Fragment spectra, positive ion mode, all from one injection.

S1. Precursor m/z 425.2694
strong (>30%): 139.1215 [C8H15N2+] 144.0793 282.1964 [C18H24N3+] 425.2693 [C28H33N4+ (precursor)]
medium (5-30%): 145.0832 277.1697 [C19H21N2+] 278.1722 283.1978 421.2457
weak (<5%): 105.0683 106.0722 140.1254 143.0701 146.0858 279.1766 284.2029 422.2494 423.2530
Identity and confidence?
The ion is C28H33N4+. Class: Indoles and derivatives. tR 507 s.
Possible structures for C28H33N4 [M]+ (probability): CCCc1n(CCc2c[nH]c3ccccc23)c(C)c(C)[n+]1CCc1c[nH]c2ccccc12: 20%; other: 80%

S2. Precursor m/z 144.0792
strong (>30%): 115.0534 [C9H7+] 117.0569 144.0795
medium (5-30%): 98.9537 103.0528 [C8H7+] 109.0611 116.0590 118.0630 119.0754 127.0474 128.0515 130.0575 140.0476 142.0630
weak (<5%): 101.9848 117.0904 121.9647 128.9886
Annotation?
The ion is C10H10N+. This scan alone may not settle the call. tR 312 s.

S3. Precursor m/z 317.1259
strong (>30%): 144.0804 183.0880 317.1250 [C18H18N2NaO2+ (precursor)]
medium (5-30%): 97.0624 105.0680 117.0685 [C9H9+] 117.9311 120.0783 124.0394 [C6H6NO2+] 125.0960 [C8H13O+] 127.0721 130.0629 131.0712 137.0226 138.0425 143.0739 145.0827 146.0541 155.0623 156.0821 158.0597 [C10H8NO+] 163.1099 [C11H15O+] 169.0781 172.0862 185.1681 190.0300 193.0961 196.2039 197.0688 202.1101 204.0627 216.1236 239.1124 253.0914 [C13H14N2NaO2+] 279.1782 313.1632
Which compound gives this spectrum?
Likely formula C18H18N2O2 ([M+Na]+, ion C18H18N2NaO2+). This ion alone may not settle the call. tR 421 s.

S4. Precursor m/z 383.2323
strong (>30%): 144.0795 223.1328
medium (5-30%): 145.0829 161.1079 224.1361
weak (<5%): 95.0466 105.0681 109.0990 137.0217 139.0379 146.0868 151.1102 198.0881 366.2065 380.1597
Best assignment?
Formula candidates: C23H31N2O3+, score 0.69; C20H35N2O3S+, score 0.31. Top candidate: [M+H]+ of C23H30N2O3. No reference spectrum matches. tR 472 s.

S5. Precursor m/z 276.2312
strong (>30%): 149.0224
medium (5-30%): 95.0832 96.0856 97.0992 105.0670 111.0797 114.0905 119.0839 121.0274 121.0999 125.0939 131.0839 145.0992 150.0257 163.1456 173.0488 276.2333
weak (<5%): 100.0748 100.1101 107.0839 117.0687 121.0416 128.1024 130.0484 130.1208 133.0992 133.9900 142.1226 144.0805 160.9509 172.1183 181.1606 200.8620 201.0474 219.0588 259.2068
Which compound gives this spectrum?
The ion is C18H30NO+. This scan alone may not settle the call. Some main peaks are unassigned, so the spectrum may be mixed. tR 636 s.

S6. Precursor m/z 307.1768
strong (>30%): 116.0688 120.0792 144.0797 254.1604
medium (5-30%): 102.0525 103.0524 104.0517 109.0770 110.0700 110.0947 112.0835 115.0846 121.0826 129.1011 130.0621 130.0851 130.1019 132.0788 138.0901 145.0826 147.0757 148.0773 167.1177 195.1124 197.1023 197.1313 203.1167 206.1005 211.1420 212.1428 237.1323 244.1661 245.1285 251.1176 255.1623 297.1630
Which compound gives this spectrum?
By mass alone: 116.0688 C5H10NO2+, 115.0846 C5H11N2O+, 102.0525 C4H8NO2+. No confident formula. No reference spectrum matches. tR 274 s.

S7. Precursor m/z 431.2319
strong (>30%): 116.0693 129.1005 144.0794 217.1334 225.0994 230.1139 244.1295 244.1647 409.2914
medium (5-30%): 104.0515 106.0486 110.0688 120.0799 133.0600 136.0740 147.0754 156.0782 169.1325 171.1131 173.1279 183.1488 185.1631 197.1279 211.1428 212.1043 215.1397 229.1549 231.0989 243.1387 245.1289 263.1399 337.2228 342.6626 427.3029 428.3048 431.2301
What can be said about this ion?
By mass alone: 116.0693 C5H10NO2+, 106.0486 C3H8NO3+. Formula candidates: C27H31N2O3+, score 0.08. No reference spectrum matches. tR 309 s.

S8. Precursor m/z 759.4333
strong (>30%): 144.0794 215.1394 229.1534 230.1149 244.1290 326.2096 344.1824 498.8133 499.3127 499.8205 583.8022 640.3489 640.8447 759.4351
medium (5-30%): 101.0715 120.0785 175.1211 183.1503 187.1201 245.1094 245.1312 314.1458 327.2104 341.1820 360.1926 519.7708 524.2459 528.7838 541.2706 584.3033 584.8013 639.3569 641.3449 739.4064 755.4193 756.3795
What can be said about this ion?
By mass alone: 101.0715 C4H9N2O+. No confident formula. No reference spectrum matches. tR 424 s.

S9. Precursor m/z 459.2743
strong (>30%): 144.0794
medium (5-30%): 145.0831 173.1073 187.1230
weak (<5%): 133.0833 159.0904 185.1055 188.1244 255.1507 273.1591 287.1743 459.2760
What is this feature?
Formula candidates: C28H35N4O2+, score 0.21. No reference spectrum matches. tR 449 s.

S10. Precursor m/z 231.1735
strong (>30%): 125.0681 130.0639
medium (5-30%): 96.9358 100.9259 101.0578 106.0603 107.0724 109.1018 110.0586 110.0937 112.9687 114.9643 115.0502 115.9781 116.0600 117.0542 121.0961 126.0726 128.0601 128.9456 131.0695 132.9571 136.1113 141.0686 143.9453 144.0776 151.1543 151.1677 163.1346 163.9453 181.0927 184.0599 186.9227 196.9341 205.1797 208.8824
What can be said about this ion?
Best ion formula, uncertain: C16H23O+. This ion alone may not settle the call. Some main peaks are unassigned, so the spectrum may be mixed. tR 567 s.

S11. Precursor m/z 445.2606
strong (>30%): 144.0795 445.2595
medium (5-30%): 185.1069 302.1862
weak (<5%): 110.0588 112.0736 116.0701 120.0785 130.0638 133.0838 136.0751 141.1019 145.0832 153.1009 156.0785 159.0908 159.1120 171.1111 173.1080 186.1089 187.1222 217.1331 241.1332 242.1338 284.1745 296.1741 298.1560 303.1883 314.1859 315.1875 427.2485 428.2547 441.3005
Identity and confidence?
Formula candidates: C24H37N4O2S+, score 0.17. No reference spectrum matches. tR 398 s.

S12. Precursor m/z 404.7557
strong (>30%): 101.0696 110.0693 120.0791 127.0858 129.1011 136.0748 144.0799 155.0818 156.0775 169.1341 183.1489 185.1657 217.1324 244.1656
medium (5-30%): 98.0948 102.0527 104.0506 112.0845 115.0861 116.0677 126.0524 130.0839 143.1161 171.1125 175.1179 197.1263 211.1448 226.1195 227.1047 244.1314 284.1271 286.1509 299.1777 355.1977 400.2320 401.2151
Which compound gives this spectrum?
By mass alone: 116.0677 C5H10NO2+, 115.0861 C5H11N2O+, 102.0527 C4H8NO2+, 101.0696 C4H9N2O+, 98.0948 C6H12N+. No confident formula. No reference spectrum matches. tR 244 s.

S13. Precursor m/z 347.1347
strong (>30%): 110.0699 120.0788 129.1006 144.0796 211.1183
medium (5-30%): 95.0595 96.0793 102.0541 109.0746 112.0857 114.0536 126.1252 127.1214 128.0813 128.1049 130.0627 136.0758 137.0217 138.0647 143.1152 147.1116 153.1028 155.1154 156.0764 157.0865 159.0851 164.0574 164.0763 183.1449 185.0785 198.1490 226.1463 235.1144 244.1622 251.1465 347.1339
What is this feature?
By mass alone: 127.1214 C7H15N2+, 126.1252 C8H16N+, 102.0541 C4H8NO2+. Formula candidates: C14H24N2O6P+, score 0.13. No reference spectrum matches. tR 228 s.

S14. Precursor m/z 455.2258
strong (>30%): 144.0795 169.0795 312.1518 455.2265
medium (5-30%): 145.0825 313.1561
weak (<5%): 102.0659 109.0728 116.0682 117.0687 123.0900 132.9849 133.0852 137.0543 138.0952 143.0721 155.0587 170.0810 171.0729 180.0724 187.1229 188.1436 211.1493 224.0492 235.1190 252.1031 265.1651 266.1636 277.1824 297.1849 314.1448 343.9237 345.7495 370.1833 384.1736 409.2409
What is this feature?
Formula candidates: C24H31N4O5+, score 0.11. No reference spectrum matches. tR 487 s.

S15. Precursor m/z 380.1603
strong (>30%): 137.0221 [C7H5O3+] 144.0796 380.1602 [C21H22N3O4+ (precursor)]
medium (5-30%): 145.0828 187.0862 [C11H11N2O+] 187.1228 [C12H15N2+] 192.0653 [C10H10NO3+] 244.1446 [C14H18N3O+]
weak (<5%): 109.0266 117.0685 132.0789 138.0253 143.0718 158.0958 159.0917 161.1066 164.0712 170.0962 193.0638 194.0808 199.1214 201.1022 220.0613 227.1173 237.0871
Best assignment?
Likely formula C21H21N3O4 ([M+H]+, ion C21H22N3O4+). tR 464 s.
Possible structures for C21H21N3O4 [M+H]+ (probability): CC1OC(c2cccc(O)c2O)=NC1C(=O)NCCc1c[nH]c2ccccc12 (in silico): 13%; other: 87%

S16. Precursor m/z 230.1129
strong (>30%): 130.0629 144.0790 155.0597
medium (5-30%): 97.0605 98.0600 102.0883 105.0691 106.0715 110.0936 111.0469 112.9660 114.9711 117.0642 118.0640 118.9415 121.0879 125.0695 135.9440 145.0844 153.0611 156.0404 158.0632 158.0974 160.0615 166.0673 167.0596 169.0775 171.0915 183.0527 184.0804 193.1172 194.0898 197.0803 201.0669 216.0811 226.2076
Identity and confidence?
Losses from the precursor: 2 H2O to 194.0898. No confident formula. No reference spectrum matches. tR 316 s.

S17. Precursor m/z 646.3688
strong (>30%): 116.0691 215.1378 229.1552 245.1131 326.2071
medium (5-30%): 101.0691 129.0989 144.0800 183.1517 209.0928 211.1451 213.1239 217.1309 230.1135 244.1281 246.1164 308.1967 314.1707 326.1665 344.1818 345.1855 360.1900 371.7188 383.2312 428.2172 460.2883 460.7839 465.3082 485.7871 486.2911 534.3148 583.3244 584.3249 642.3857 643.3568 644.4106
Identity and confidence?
By mass alone: 116.0691 C5H10NO2+, 101.0691 C4H9N2O+. No confident formula. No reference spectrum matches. tR 387 s.

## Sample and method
Organism: Xenorhabdus
Mass spectrometer: impact
Preparation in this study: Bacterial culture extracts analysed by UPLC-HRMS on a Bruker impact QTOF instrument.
Study: Xenorhabdus Photorhabdus GoetheUni
